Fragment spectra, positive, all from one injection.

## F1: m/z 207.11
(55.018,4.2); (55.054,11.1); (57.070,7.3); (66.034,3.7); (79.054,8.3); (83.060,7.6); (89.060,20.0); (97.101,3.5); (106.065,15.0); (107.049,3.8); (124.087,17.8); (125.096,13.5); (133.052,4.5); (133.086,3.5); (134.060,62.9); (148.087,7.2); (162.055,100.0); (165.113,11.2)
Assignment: Small ions: 165.113 C8H13N4+, 125.096 C8H13O+, 89.060 C4H9O2+. Commonly read as 89.060 (polyethylene glycol unit), though other structures fit. Observed at 7.1 min.

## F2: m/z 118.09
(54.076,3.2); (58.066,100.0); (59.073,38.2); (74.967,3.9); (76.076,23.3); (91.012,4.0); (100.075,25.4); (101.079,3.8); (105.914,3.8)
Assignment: Unknown. Observed at 7.1 min.

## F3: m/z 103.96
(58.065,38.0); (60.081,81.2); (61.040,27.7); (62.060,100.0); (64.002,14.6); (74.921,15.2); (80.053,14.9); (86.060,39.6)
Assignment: Unassigned. Observed at 7.1 min.

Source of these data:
Sample origin: Homo sapiens
Mass spectrometer: Q Exactive
Extract: chloroform/methanol/water (1:3:1)
Material: urine
Method: pHILIC, Q Exactive, positive mode MS/MS
Clinical group: resistant hypertension patients
Smoking: NonSmoker
Dataset: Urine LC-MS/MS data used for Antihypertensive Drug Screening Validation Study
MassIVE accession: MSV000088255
